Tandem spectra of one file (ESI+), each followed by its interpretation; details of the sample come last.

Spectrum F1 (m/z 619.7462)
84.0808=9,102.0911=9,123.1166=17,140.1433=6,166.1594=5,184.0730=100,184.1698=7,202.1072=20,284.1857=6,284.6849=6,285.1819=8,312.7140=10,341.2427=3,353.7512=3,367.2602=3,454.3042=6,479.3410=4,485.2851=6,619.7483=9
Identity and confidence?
Fragments with one fitting formula: 140.1433 C9H18N+, 123.1166 C9H15+, 102.0911 C5H12NO+, 84.0808 C5H10N+. No formula scored well. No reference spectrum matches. The spectrum may be mixed. Elutes at 3.7 min. CE 30.

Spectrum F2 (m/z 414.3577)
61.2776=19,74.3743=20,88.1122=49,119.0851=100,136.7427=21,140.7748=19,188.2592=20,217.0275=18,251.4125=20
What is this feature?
Ion formula probably C24H48NO4+. Estimated probability 0.89. The spectrum may be mixed. Elutes at 3.7 min. CE 30.
Peak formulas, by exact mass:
  m/z 119.0851 C9H11+
  m/z 88.1122 C5H14N+

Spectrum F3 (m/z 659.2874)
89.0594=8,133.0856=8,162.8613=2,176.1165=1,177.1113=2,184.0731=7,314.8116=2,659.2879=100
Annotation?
Fragments with one fitting formula: 133.0856 C6H13O3+, 89.0594 C4H9O2+. Commonly read as 133.0856 (polyethylene glycol unit), 89.0594 (polyethylene glycol unit), though other structures fit. Candidate ion formulas, none certain: C29H48NaO15+, score 0.11. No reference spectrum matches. The spectrum may be mixed. Elutes at 3.7 min. CE 30.

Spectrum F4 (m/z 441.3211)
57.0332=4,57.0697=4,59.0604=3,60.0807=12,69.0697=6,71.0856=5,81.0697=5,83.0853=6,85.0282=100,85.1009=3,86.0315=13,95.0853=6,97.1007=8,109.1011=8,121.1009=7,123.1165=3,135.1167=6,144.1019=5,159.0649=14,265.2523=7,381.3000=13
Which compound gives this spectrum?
Ion formula probably C25H45O6+. The spectrum may be mixed. Elutes at 3.7 min. CE 30.
Peak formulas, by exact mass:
  m/z 381.3000 C23H41O4+ (C2H4O2 lost)
  m/z 265.2523 C18H33O+
  m/z 159.0649 C7H11O4+
  m/z 135.1167 C10H15+
  m/z 121.1009 C9H13+
  m/z 109.1011 C8H13+
  m/z 97.1007 C7H13+
  m/z 95.0853 C7H11+
  m/z 85.0282 C4H5O2+
  m/z 83.0853 C6H11+
  m/z 81.0697 C6H9+
  m/z 71.0856 C5H11+
  m/z 69.0697 C5H9+
  m/z 57.0697 C4H9+

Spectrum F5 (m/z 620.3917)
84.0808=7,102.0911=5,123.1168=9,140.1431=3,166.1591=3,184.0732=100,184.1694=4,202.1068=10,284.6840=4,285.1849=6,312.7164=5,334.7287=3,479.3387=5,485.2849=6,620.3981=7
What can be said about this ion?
Ion formula probably C31H59NO9P+. The spectrum may be mixed. Elutes at 3.7 min. CE 30.
Peak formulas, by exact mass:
  m/z 620.3981 C31H59NO9P+ precursor
  m/z 285.1849 C19H25O2+
  m/z 202.1068 C9H16NO4+
  m/z 184.0732 C5H15NO4P+
  m/z 123.1168 C9H15+
  m/z 102.0911 C5H12NO+
  m/z 84.0808 C5H10N+

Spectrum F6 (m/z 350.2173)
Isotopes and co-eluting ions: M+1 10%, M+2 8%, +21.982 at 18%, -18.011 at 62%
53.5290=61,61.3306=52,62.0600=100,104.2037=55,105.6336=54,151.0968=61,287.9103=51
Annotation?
Ion formula C16H32NO7+; adduct and structure open. This scan alone may not settle the call. Much of the strong signal is not assigned to this ion. Elutes at 3.7 min. CE 30.

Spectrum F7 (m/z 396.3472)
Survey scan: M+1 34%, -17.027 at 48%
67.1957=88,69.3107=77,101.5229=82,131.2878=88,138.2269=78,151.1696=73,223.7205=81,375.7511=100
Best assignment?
Ion formula probably C24H46NO3+. This scan alone may not settle the call. Much of the strong signal is not assigned to this ion. Elutes at 3.7 min. CE 30.

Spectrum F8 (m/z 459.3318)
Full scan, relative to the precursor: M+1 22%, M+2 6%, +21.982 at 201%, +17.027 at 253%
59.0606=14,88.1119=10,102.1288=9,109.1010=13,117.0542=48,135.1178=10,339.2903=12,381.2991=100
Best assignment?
C25H47O7+; most likely C25H46O7 as [M+H]+. No structure assigned. Estimated probability 0.98. Elutes at 3.7 min. CE 30.
Candidates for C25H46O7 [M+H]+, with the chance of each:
  CCCCCCCCCCCCCCCC(CC(=O)OC(CO)COC(C)=O)OC(C)=O, p=14%
  not listed, p=86%
Peak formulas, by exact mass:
  m/z 381.2991 C23H41O4+ (C2H6O3 lost)
  m/z 117.0542 C5H9O3+
  m/z 109.1010 C8H13+

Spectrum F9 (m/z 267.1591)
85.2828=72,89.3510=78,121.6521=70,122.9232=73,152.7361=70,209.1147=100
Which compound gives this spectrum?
Ion formula probably C15H23O4+. This scan alone may not settle the call. Much of the strong signal is not assigned to this ion. The spectrum may be mixed. Elutes at 3.7 min. CE 30.

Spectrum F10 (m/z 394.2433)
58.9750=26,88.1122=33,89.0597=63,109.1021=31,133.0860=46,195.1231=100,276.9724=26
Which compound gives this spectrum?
Ion formula probably C18H36NO8+. Another ion of the same compound would help confirm this. Estimated probability 0.64. The spectrum may be mixed. Elutes at 3.7 min. CE 30.
Peak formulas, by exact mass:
  m/z 195.1231 C8H19O5+
  m/z 133.0860 C6H13O3+
  m/z 89.0597 C4H9O2+
  m/z 88.1122 C5H14N+

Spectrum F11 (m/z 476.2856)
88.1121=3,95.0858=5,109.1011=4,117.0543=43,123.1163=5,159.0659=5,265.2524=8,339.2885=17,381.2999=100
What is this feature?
Fragments with one fitting formula: 159.0659 C8H7N4+, 117.0543 C5H9O3+. No formula scored well. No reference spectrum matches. The spectrum may be mixed. Elutes at 3.7 min. CE 30.

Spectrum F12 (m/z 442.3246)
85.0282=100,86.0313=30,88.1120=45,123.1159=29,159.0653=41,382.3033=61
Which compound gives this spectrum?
Ion formula probably C25H45O6+. The spectrum may be mixed. Elutes at 3.7 min. CE 30.

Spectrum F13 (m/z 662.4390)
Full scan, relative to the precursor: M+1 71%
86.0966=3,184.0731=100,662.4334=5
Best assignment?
Tentatively the lipid PS O-28:2 (C34H64NO9P, [M+H]+). This scan alone may not settle the call. Estimated probability 0.69. Elutes at 3.7 min. CE 30.
Peak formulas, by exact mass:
  m/z 662.4334 C34H65NO9P+ precursor
  m/z 184.0731 C5H15NO4P+

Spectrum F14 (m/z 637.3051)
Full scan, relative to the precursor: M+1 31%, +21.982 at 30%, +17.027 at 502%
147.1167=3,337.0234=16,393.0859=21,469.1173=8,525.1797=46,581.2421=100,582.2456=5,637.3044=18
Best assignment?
Ion formula probably C33H51O8P2+. Estimated probability 0.58. Elutes at 3.7 min. CE 30.
Candidates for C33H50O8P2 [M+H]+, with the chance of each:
  CC(C)(C)c1ccc(OP2(=O)OCC3(CO2)COP(=O)(Oc2ccc(C(C)(C)C)cc2C(C)(C)C)OC3)c(C(C)(C)C)c1, p=47%
  not listed, p=53%
Peak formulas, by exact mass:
  m/z 637.3044 C33H51O8P2+ precursor
  m/z 581.2421 C29H43O8P2+ (C4H8 lost)
  m/z 525.1797 C25H35O8P2+
  m/z 469.1173 C21H27O8P2+
  m/z 393.0859 C15H23O8P2+
  m/z 337.0234 C11H15O8P2+

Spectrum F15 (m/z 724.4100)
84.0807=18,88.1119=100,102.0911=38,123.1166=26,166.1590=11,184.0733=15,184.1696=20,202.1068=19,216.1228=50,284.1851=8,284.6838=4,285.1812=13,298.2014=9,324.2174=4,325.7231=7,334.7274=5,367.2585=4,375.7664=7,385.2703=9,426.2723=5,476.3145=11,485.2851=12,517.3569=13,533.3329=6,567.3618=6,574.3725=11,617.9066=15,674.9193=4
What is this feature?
Fragments with one fitting formula: 166.1590 C11H20N+, 123.1166 C9H15+, 102.0911 C5H12NO+, 88.1119 C5H14N+, 84.0807 C5H10N+. Commonly read as 84.0807 (lysine or pipecolate immonium), though other structures fit. No formula scored well. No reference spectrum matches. The spectrum may be mixed. Elutes at 3.7 min. CE 30.

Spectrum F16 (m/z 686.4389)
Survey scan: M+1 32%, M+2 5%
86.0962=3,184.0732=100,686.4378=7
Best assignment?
Likely the lipid PS O-30:4 (C36H64NO9P, [M+H]+). Estimated probability 0.85. Elutes at 3.7 min. CE 30.
Peak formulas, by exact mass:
  m/z 686.4378 C36H65NO9P+ precursor
  m/z 184.0732 C5H15NO4P+

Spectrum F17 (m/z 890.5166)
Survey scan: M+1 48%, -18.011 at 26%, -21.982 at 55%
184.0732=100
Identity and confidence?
Ion formula probably C46H78NNaO12P+. Another ion of the same compound would help confirm this. Estimated probability 0.67. Elutes at 3.7 min. CE 30.

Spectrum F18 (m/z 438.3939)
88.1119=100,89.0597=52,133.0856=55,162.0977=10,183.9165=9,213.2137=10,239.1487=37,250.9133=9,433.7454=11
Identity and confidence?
Fragments with one fitting formula: 133.0856 C6H13O3+, 89.0597 C4H9O2+, 88.1119 C5H14N+. Commonly read as 133.0856 (polyethylene glycol unit), 89.0597 (polyethylene glycol unit), though other structures fit. No formula scored well. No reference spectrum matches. The spectrum may be mixed. Elutes at 3.7 min. CE 30.

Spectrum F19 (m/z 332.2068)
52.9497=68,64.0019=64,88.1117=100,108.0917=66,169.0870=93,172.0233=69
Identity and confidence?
Ion formula probably C16H30NO6+. This scan alone may not settle the call. Estimated probability 0.86. The spectrum may be mixed. Elutes at 3.7 min. CE 30.
Peak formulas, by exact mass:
  m/z 172.0233 C6H6NO5+
  m/z 88.1117 C5H14N+

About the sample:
Sample origin: Caenorhabditis elegans
Mass spectrometer: Thermo Orbitrap ID-X Tribrid
Medium: NGM plates with OP50, 51 mM NaCl
Material: whole worms (day 1 adults)
Time: day 1 adult
Genotype: wild type
Method: positive mode lipidomics, C18
Run details: sample source: C.Elegans tissue
Project: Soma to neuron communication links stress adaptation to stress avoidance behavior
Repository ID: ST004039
